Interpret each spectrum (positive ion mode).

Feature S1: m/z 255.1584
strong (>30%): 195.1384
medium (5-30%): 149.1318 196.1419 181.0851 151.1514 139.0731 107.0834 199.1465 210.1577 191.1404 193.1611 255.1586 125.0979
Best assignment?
Ion formula probably C12H24NaO4+. This scan alone may not settle the call. Retention 218 s.
Peaks:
- 125.0979: C8H13O+
- 139.0731: C6H12NaO2+
- 181.0851: C8H14NaO3+ (loss of C4H10O)
- 191.1404: C11H20NaO+ (loss of CH2O2 + H2O)
- 195.1384: C12H19O2+ (loss of H5NaO2)
- 255.1586: C12H24NaO4+ (precursor)

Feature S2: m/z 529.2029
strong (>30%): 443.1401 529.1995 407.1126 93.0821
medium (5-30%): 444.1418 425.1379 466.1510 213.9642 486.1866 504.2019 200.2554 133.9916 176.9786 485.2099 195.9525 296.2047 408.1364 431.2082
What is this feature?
The ion is C26H34NaO10+. This scan alone may not settle the call. Retention 218 s.

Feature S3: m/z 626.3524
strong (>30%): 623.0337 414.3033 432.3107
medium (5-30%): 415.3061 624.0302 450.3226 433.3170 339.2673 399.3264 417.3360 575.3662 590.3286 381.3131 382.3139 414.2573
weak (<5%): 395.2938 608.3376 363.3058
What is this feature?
Ion formula probably C32H52NO11+. Retention 207 s.
Peaks:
- 339.2673: C24H35O+
- 363.3058: C27H39+
- 381.3131: C27H41O+
- 382.3139: C26H40NO+
- 395.2938: C27H39O2+
- 399.3264: C27H43O2+
- 414.3033: C26H40NO3+
- 417.3360: C27H45O3+
- 432.3107: C26H42NO4+
- 450.3226: C26H44NO5+
- 590.3286: C32H48NO9+ (loss of 2 H2O)
- 608.3376: C32H50NO10+ (loss of H2O)
Structure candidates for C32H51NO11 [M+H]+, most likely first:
- 38% Glycochenodeoxycholic acid 3-glucuronide, CC(CCC(=O)NCC(=O)O)C1CCC2C3C(O)CC4CC(OC5OC(C(=O)O)C(O)C(O)C5O)CCC4(C)C3CCC12C
- 62% none of these

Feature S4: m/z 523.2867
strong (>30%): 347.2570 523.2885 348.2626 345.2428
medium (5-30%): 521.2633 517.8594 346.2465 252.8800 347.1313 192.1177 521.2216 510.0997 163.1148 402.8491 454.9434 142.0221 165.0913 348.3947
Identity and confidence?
Ion formula probably C26H44NaO9+. This scan alone may not settle the call. Retention 210 s.
Peaks:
- 165.0913: C10H13O2+
- 523.2885: C26H44NaO9+ (precursor)

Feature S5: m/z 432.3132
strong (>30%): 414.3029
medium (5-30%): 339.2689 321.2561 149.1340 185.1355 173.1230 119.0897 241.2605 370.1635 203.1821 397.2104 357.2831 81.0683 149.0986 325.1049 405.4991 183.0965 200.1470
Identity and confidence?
Ion formula probably C26H42NO4+. Retention 222 s.
Peaks:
- 81.0683: C6H9+
- 149.1340: C11H17+
- 321.2561: C24H33+
- 339.2689: C24H35O+ (loss of C2H7NO3)
- 357.2831: C24H37O2+ (loss of C2H5NO2)
- 414.3029: C26H40NO3+ (loss of H2O)

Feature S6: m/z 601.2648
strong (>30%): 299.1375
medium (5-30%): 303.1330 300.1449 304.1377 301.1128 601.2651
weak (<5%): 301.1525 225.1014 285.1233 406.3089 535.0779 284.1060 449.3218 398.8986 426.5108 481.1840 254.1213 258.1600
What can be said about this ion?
C33H37N4O7+; most likely C33H36N4O7 as [M+H]+. No structure assigned. Class: Tetrapyrroles and derivatives. Retention 216 s.
Peaks:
- 225.1014: C14H13N2O+
- 300.1449: C14H22NO6+
- 301.1128: C11H17N4O6+
- 601.2651: C33H37N4O7+ (precursor)

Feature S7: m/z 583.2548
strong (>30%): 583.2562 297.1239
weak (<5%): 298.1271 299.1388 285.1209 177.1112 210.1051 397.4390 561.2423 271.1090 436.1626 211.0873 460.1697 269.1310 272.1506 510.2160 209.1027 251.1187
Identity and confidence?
C33H35N4O6+; most likely C33H34N4O6 as [M+H]+. No structure assigned. Retention 222 s.
Peaks:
- 211.0873: C13H11N2O+
- 272.1506: C13H22NO5+
- 299.1388: C17H19N2O3+
- 583.2562: C33H35N4O6+ (precursor)
Structure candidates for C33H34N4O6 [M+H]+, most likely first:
- 14% C=CC1=C(C)C(=O)NC1=Cc1[nH]c(Cc2[nH]c3c(c2CCC(=O)O)C(C)C2=C(C=C)C(=O)NC2=C3)c(CCC(=O)O)c1C
- 5% COc1cn2c(c(Cc3c4n(cc(OC)c3=O)-c3c(ccnc3CC(C)C)C4O)c1=O)C(=O)c1ccnc(CC(C)C)c1-2 (in silico)
- 81% none of these

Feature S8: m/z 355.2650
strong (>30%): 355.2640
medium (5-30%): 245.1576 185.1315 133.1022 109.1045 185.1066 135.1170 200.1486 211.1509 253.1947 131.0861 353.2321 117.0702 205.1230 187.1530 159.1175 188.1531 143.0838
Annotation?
Ion formula probably C24H35O2+. This scan alone may not settle the call. Retention 221 s.

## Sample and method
Source: Homo sapiens
Instrument: maXis
Preparation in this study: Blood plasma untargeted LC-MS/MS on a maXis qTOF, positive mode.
Study design: Human blood plasma was collected over time after a dose of probe drugs (omeprazole, dextromethorphan, caffeine, midazolam) before and after antibiotic treatment to test how the gut microbiome affects drug metabolism. The data also serve to test ion identity networking.
Treatment: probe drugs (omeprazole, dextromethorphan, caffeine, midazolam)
Clinical group: before antibiotics
Material: blood plasma
Time: 060 min after dosing
Method: LC-MS/MS positive mode maXis
Dataset: INN - Drug Metabolism Blood
Keywords: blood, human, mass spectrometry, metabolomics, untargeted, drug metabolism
